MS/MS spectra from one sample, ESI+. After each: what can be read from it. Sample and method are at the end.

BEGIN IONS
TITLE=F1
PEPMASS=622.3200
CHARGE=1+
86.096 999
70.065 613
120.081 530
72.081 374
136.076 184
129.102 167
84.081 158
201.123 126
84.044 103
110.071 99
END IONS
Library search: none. Formula: undetermined. By mass alone: 120.081 C8H10N+, 86.096 C5H12N+, 84.081 C5H10N+, 84.044 C4H6NO+, 72.081 C4H10N+, 70.065 C4H8N+. Often a marker: 120.081 (phenylalanine immonium), 86.096 (leucine or isoleucine immonium), 84.081 (lysine or pipecolate immonium); isomers are possible. RT = 171 s

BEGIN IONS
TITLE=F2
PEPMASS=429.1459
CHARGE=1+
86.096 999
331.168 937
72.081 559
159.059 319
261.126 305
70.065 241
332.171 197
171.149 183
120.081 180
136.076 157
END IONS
Ion formula probably C15H30N2O8PS+. Confidence 0.68. RT = 149 s.
Assigned peaks: 331.168 = C15H27N2O4S+ (H3PO4 lost); 171.149 = C9H19N2O+; 159.059 = C6H11N2OS+; 136.076 = C8H10NO+; 120.081 = C8H10N+; 86.096 = C5H12N+; 72.081 = C4H10N+; 70.065 = C4H8N+
Candidates for C15H29N2O8PS [M+H]+, with the chance of each: butanoyl-4'-phosphopantetheine, CCCC(=O)SCCNC(=O)CCNC(=O)C(O)C(C)(C)COP(=O)(O)O 0.23; not listed 0.77

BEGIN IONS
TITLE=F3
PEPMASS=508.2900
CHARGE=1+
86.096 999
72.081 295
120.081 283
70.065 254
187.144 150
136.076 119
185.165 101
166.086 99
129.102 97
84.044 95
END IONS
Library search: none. Formula: undetermined. By mass alone: 120.081 C8H10N+, 86.096 C5H12N+, 84.044 C4H6NO+, 72.081 C4H10N+, 70.065 C4H8N+. Often a marker: 120.081 (phenylalanine immonium), 86.096 (leucine or isoleucine immonium), 70.065 (proline immonium); isomers are possible. RT = 153 s

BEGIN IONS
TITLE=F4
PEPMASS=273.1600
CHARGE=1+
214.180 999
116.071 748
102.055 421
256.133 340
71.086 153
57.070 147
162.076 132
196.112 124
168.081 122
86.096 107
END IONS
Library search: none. Formula: undetermined. Mass differences fit NH3 to 256.133. By mass alone: 116.071 C5H10NO2+, 102.055 C4H8NO2+, 86.096 C5H12N+, 71.086 C5H11+, 57.070 C4H9+. RT = 163 s

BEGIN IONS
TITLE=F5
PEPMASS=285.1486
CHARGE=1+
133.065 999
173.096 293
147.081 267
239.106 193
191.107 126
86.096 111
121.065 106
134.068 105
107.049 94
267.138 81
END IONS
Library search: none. Formula: undetermined. Mass differences fit C2H6O to 239.106. By mass alone: 86.096 C5H12N+. RT = 169 s

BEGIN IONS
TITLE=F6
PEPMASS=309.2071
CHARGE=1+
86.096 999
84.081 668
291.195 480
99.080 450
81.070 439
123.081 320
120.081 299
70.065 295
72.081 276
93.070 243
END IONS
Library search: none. Formula: undetermined. By mass alone: 120.081 C8H10N+, 93.070 C7H9+, 86.096 C5H12N+, 84.081 C5H10N+, 81.070 C6H9+, 72.081 C4H10N+, 70.065 C4H8N+. Often a marker: 120.081 (phenylalanine immonium), 86.096 (leucine or isoleucine immonium), 84.081 (lysine or pipecolate immonium); isomers are possible. RT = 158 s

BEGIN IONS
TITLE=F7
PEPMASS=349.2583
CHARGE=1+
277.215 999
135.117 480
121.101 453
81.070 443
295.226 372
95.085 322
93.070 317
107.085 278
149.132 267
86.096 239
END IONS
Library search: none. Formula: undetermined. Mass differences fit 3 H2O to 295.226. By mass alone: 149.132 C11H17+, 135.117 C10H15+, 107.085 C8H11+, 95.085 C7H11+, 93.070 C7H9+, 86.096 C5H12N+, 81.070 C6H9+. Often a marker: 86.096 (leucine or isoleucine immonium); isomers are possible. RT = 182 s

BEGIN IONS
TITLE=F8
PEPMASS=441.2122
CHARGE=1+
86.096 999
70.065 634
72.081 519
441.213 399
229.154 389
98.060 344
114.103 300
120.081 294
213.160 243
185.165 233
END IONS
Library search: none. Ranked ion formulas (unconfirmed): C23H29N4O5+, score 0.11. By mass alone: 120.081 C8H10N+, 86.096 C5H12N+, 72.081 C4H10N+, 70.065 C4H8N+. Often a marker: 120.081 (phenylalanine immonium), 86.096 (leucine or isoleucine immonium), 70.065 (proline immonium); isomers are possible. RT = 157 s

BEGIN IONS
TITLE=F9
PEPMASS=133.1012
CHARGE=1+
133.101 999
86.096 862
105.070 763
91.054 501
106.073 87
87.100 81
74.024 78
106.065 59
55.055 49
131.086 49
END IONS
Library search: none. Formula: undetermined. Mass differences fit C2H4 to 105.070, C3H6 to 91.054. By mass alone: 131.086 C10H11+, 105.070 C8H9+, 91.054 C7H7+, 55.055 C4H7+. Often a marker: 91.054 (benzyl or tropylium); isomers are possible. RT = 129 s

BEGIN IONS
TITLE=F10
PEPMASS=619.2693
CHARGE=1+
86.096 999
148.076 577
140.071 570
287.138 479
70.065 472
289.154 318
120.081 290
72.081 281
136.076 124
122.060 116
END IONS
C33H39N4O8+; most likely C33H38N4O8 as [M+H]+. No structure assigned. Class: Tetrapyrroles and derivatives. Confidence 0.87. RT = 184 s.
Assigned peaks: 289.154 = C16H21N2O3+; 287.138 = C16H19N2O3+; 148.076 = C9H10NO+; 140.071 = C7H10NO2+; 136.076 = C8H10NO+; 122.060 = C7H8NO+; 120.081 = C8H10N+; 86.096 = C5H12N+; 72.081 = C4H10N+; 70.065 = C4H8N+
Candidates for C33H38N4O8 [M+H]+, with the chance of each: C=CC1=C(C)C(Cc2[nH]c(C3c4[nH]c(CC5NC(=O)C(C)=C5CCO)c(C)c4C(=O)C3C(=O)O)c(CCC(=O)O)c2C)NC1=O (in silico) 0.19; not listed 0.81

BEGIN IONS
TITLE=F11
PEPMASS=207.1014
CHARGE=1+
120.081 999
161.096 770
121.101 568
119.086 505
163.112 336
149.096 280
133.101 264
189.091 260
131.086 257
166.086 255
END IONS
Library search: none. Formula: undetermined. Mass differences fit H2O to 189.091, CO2 to 163.112, CH2O2 to 161.096, C2H2O3 to 133.101. By mass alone: 133.101 C10H13+, 131.086 C10H11+, 119.086 C9H11+. RT = 140 s

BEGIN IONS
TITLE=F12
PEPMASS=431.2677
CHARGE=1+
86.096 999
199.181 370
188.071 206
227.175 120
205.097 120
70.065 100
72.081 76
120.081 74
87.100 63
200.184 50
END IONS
C23H35N4O4+; most likely C23H34N4O4 as [M+H]+. No structure assigned. Class: Polypeptides. Confidence 0.99. RT = 173 s.
Assigned peaks: 227.175 = C12H23N2O2+; 205.097 = C11H13N2O2+; 199.181 = C11H23N2O+; 188.071 = C11H10NO2+; 120.081 = C8H10N+; 86.096 = C5H12N+; 72.081 = C4H10N+; 70.065 = C4H8N+
Candidates for C23H34N4O4 [M+H]+, with the chance of each: CC(C)CC(N)C(=O)NC(CC(C)C)C(=O)NC(Cc1c[nH]c2ccccc12)C(=O)O 0.17; CCC(C)C(N)C(=O)NC(CC(C)C)C(=O)NC(Cc1c[nH]c2ccccc12)C(=O)O 0.12; CCC(C)C(NC(=O)C(N)CC(C)C)C(=O)NC(Cc1c[nH]c2ccccc12)C(=O)O 0.10; CCC(C)C(N)C(=O)NC(C(=O)NC(Cc1c[nH]c2ccccc12)C(=O)O)C(C)CC 0.08; not listed 0.53

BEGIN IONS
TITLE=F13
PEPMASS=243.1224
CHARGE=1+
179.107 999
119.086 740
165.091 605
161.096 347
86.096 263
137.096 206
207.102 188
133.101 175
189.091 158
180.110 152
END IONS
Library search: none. Formula: undetermined. Mass differences fit 2 H2O to 207.102, 3 H2O to 189.091, CH2O2 + H2O to 179.107. By mass alone: 133.101 C10H13+, 119.086 C9H11+, 86.096 C5H12N+. Often a marker: 86.096 (leucine or isoleucine immonium); isomers are possible. RT = 144 s

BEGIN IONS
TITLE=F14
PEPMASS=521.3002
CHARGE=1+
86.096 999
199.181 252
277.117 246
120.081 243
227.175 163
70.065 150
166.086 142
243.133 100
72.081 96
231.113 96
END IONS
C26H41N4O7+; most likely C26H40N4O7 as [M+H]+. No structure assigned. This scan alone may not settle the call. Confidence 0.75. RT = 174 s.
Assigned peaks: 277.117 = C14H17N2O4+; 243.133 = C11H19N2O4+; 231.113 = C13H15N2O2+; 227.175 = C12H23N2O2+; 199.181 = C11H23N2O+; 166.086 = C9H12NO2+; 120.081 = C8H10N+; 86.096 = C5H12N+; 72.081 = C4H10N+; 70.065 = C4H8N+
Candidates for C26H40N4O7 [M+H]+, with the chance of each: CCC(C)C(N)C(=O)NC(C(=O)NC(CCC(=O)O)C(=O)NC(Cc1ccccc1)C(=O)O)C(C)CC (in silico) 0.08; CCC(C)C(N)C(=O)NC(CC(C)C)C(=O)NC(CCC(=O)O)C(=O)NC(Cc1ccccc1)C(=O)O (in silico) 0.03; CCC(C)C(NC(=O)C(N)CC(C)C)C(=O)NC(CCC(=O)O)C(=O)NC(Cc1ccccc1)C(=O)O (in silico) 0.03; not listed 0.86

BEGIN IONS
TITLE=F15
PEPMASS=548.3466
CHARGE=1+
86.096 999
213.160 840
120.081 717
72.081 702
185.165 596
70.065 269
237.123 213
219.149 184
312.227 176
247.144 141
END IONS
C28H46N5O6+; most likely C28H45N5O6 as [M+H]+. No structure assigned. Confidence 0.86. RT = 172 s.
Assigned peaks: 312.227 = C16H30N3O3+; 247.144 = C14H19N2O2+; 237.123 = C12H17N2O3+; 219.149 = C13H19N2O+; 213.160 = C11H21N2O2+; 185.165 = C10H21N2O+; 120.081 = C8H10N+; 86.096 = C5H12N+; 72.081 = C4H10N+; 70.065 = C4H8N+

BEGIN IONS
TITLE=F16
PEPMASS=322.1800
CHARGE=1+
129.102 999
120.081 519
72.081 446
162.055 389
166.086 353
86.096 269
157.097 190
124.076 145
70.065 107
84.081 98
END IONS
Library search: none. Formula: undetermined. By mass alone: 120.081 C8H10N+, 86.096 C5H12N+, 84.081 C5H10N+, 72.081 C4H10N+, 70.065 C4H8N+. Often a marker: 120.081 (phenylalanine immonium), 86.096 (leucine or isoleucine immonium); isomers are possible. RT = 128 s

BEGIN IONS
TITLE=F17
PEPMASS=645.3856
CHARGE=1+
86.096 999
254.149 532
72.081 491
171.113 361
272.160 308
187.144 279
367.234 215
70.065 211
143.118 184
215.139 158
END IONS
C29H53N6O10+; most likely C29H52N6O10 as [M+H]+. No structure assigned. Confidence 0.76. RT = 137 s.
Assigned peaks: 272.160 = C12H22N3O4+; 254.149 = C12H20N3O3+; 215.139 = C10H19N2O3+; 187.144 = C9H19N2O2+; 171.113 = C8H15N2O2+; 143.118 = C7H15N2O+; 86.096 = C5H12N+; 72.081 = C4H10N+; 70.065 = C4H8N+

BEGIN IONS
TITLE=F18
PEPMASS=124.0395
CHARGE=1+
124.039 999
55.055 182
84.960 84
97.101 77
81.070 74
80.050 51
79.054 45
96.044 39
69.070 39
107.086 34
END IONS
Ion formula probably C6H6NO2+. RT = 170 s

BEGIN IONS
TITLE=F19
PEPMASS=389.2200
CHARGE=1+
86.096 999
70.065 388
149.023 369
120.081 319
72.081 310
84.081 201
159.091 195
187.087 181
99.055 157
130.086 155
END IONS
Tentatively CCC(C)C(NC(=O)C(C)N)C(=O)NC(Cc1c[nH]c2ccccc12)C(=O)O or a related isomer (C20H28N4O4, [M+H]+). Confidence 0.50. RT = 166 s.
Assigned peaks: 187.087 = C11H11N2O+; 159.091 = C10H11N2+; 149.023 = C8H5O3+; 130.086 = C6H12NO2+; 120.081 = C8H10N+; 99.055 = C4H7N2O+; 86.096 = C5H12N+; 84.081 = C5H10N+; 72.081 = C4H10N+; 70.065 = C4H8N+

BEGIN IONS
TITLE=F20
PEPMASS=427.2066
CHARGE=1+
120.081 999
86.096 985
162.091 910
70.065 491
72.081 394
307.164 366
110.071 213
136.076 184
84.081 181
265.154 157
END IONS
Ion formula probably C20H31N2O8+. Confidence 0.51. RT = 155 s.
Assigned peaks: 307.164 = C16H23N2O4+ (C4H8O4 lost); 265.154 = C14H21N2O3+ (C6H10O5 lost); 162.091 = C10H12NO+; 136.076 = C8H10NO+; 120.081 = C8H10N+; 86.096 = C5H12N+; 84.081 = C5H10N+; 72.081 = C4H10N+; 70.065 = C4H8N+

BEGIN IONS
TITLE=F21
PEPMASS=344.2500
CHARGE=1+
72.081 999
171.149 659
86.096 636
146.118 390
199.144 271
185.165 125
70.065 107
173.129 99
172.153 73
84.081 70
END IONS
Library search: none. Formula: undetermined. By mass alone: 86.096 C5H12N+, 84.081 C5H10N+, 72.081 C4H10N+, 70.065 C4H8N+. Often a marker: 86.096 (leucine or isoleucine immonium); isomers are possible. RT = 164 s

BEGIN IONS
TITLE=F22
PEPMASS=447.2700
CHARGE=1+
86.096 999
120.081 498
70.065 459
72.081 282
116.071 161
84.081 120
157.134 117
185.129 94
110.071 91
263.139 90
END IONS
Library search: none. Ranked ion formulas (unconfirmed): C21H39N2O8+, score 0.18. By mass alone: 120.081 C8H10N+, 116.071 C5H10NO2+, 86.096 C5H12N+, 84.081 C5H10N+, 72.081 C4H10N+, 70.065 C4H8N+. Often a marker: 120.081 (phenylalanine immonium), 86.096 (leucine or isoleucine immonium), 70.065 (proline immonium); isomers are possible. RT = 166 s

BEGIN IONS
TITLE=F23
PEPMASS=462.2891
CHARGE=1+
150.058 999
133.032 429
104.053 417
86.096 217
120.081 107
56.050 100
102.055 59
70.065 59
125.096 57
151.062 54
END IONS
Ion formula probably C23H44NO6S+. This scan alone may not settle the call. Confidence 0.70. RT = 181 s.
Assigned peaks: 150.058 = C5H12NO2S+; 133.032 = C5H9O2S+; 125.096 = C8H13O+; 120.081 = C8H10N+; 104.053 = C4H10NS+; 102.055 = C4H8NO2+; 86.096 = C5H12N+; 70.065 = C4H8N+; 56.050 = C3H6N+

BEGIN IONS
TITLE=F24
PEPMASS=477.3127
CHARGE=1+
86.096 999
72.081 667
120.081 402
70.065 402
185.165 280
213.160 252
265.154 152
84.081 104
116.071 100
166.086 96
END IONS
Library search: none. Ranked ion formulas (unconfirmed): C27H45N2O3S+, score 0.09. By mass alone: 120.081 C8H10N+, 116.071 C5H10NO2+, 86.096 C5H12N+, 84.081 C5H10N+, 72.081 C4H10N+, 70.065 C4H8N+. Often a marker: 120.081 (phenylalanine immonium), 86.096 (leucine or isoleucine immonium), 70.065 (proline immonium); isomers are possible. RT = 173 s

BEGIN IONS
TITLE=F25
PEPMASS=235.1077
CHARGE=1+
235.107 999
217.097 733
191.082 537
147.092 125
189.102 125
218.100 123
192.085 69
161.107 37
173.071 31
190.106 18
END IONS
Tentatively 4-(2-hydroxyethyl)-6,7-dimethyl-1H-quinoxaline-2,3-dione, Cc1cc2[nH]c(=O)c(=O)n(CCO)c2cc1C (C12H14N2O3, [M+H]+). Confidence 0.56. RT = 150 s.
Assigned peaks: 235.107 = C12H15N2O3+ (precursor); 217.097 = C12H13N2O2+ (H2O lost); 191.082 = C10H11N2O2+ (C2H4O lost); 189.102 = C11H13N2O+ (CH2O2 lost); 173.071 = C10H9N2O+ (C2H6O2 lost); 161.107 = C10H13N2+ (C2H2O3 lost); 147.092 = C9H11N2+ (C3H4O3 lost)
Candidates for C12H14N2O3 [M+H]+, with the chance of each: 4-(2-hydroxyethyl)-6,7-dimethyl-1H-quinoxaline-2,3-dione, Cc1cc2[nH]c(=O)c(=O)n(CCO)c2cc1C 0.56; not listed 0.44

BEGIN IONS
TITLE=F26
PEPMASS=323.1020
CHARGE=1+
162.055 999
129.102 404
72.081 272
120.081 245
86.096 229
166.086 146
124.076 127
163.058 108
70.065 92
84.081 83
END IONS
The ion is C18H15N2O4+. RT = 127 s

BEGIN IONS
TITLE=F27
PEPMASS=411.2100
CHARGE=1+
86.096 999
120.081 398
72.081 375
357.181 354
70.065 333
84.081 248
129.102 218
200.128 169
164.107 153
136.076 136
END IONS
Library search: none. Formula: undetermined. Mass differences fit 3 H2O to 357.181. By mass alone: 120.081 C8H10N+, 86.096 C5H12N+, 84.081 C5H10N+, 72.081 C4H10N+, 70.065 C4H8N+. Often a marker: 120.081 (phenylalanine immonium), 86.096 (leucine or isoleucine immonium), 84.081 (lysine or pipecolate immonium); isomers are possible. RT = 131 s

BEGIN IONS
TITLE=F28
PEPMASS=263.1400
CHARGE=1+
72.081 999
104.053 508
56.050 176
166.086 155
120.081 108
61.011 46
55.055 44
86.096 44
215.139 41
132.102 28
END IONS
C11H23N2O3S+; most likely C11H22N2O3S as [M+H]+. No structure assigned. Class: Carboxylic acids and derivatives. Confidence 0.93. RT = 142 s.
Assigned peaks: 215.139 = C10H19N2O3+ (CH4S lost); 166.086 = C9H12NO2+ (C2H11NOS lost); 120.081 = C8H10N+ (C3H13NO3S lost); 104.053 = C4H10NS+ (C7H13NO3 lost); 86.096 = C5H12N+ (C6H11NO3S lost); 72.081 = C4H10N+ (C7H13NO3S lost); 61.011 = C2H5S+; 56.050 = C3H6N+; 55.055 = C4H7+
Candidates for C11H22N2O3S [M+H]+, with the chance of each: methionylisoleucine, CCC(C)C(NC(=O)C(N)CCSC)C(=O)O 0.10; not listed 0.90

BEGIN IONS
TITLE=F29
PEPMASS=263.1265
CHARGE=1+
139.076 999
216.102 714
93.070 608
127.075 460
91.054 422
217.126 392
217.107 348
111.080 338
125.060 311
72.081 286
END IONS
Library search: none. Formula: undetermined. By mass alone: 93.070 C7H9+, 91.054 C7H7+, 72.081 C4H10N+. Often a marker: 91.054 (benzyl or tropylium); isomers are possible. RT = 181 s

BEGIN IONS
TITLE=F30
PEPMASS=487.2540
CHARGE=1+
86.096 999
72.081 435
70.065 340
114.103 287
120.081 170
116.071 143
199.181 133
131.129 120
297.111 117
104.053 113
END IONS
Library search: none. Formula: undetermined. By mass alone: 131.129 C5H15N4+, 120.081 C8H10N+, 116.071 C5H10NO2+, 86.096 C5H12N+, 72.081 C4H10N+, 70.065 C4H8N+. Often a marker: 120.081 (phenylalanine immonium), 86.096 (leucine or isoleucine immonium), 70.065 (proline immonium); isomers are possible. RT = 183 s

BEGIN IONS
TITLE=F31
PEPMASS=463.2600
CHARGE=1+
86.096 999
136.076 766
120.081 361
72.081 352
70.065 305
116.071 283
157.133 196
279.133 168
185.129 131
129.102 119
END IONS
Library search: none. Ranked ion formulas (unconfirmed): C28H35N2O4+, score 0.10. By mass alone: 120.081 C8H10N+, 116.071 C5H10NO2+, 86.096 C5H12N+, 72.081 C4H10N+, 70.065 C4H8N+. Often a marker: 120.081 (phenylalanine immonium), 86.096 (leucine or isoleucine immonium), 70.065 (proline immonium); isomers are possible. RT = 135 s

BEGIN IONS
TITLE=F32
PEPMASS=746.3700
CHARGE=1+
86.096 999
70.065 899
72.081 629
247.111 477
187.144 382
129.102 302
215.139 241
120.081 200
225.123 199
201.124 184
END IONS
Ion formula probably C32H56N7O11S+. Confidence 0.52. RT = 151 s.
Assigned peaks: 225.123 = C11H17N2O3+; 215.139 = C10H19N2O3+; 201.124 = C9H17N2O3+; 187.144 = C9H19N2O2+; 129.102 = C6H13N2O+; 120.081 = C8H10N+; 86.096 = C5H12N+; 72.081 = C4H10N+; 70.065 = C4H8N+

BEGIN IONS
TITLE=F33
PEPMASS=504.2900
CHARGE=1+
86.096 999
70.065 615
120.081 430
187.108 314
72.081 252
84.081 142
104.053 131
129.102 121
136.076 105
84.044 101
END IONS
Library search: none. Ranked ion formulas (unconfirmed): C23H42N3O9+, score 0.10. By mass alone: 120.081 C8H10N+, 86.096 C5H12N+, 84.081 C5H10N+, 84.044 C4H6NO+, 72.081 C4H10N+, 70.065 C4H8N+. Often a marker: 120.081 (phenylalanine immonium), 86.096 (leucine or isoleucine immonium), 70.065 (proline immonium); isomers are possible. RT = 161 s

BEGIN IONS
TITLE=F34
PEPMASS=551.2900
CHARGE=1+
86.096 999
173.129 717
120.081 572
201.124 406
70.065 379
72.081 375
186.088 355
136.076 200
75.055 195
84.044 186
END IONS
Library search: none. Ranked ion formulas (unconfirmed): C33H40N2NaO4+, score 0.19. By mass alone: 120.081 C8H10N+, 86.096 C5H12N+, 84.044 C4H6NO+, 75.055 C2H7N2O+, 72.081 C4H10N+, 70.065 C4H8N+. Often a marker: 120.081 (phenylalanine immonium), 86.096 (leucine or isoleucine immonium), 84.044 (glutamate or glutamine fragment); isomers are possible. RT = 145 s

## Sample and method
Organism or sample type: Mus musculus
Acquired on: Q Exactive
Run details: method: RPLC positive mode Q Exactive; time: age 10 weeks; medium: high-fat diet; genotype: Ldlr knockout; material: feces; health: healthy; treatment: air (control)
Project: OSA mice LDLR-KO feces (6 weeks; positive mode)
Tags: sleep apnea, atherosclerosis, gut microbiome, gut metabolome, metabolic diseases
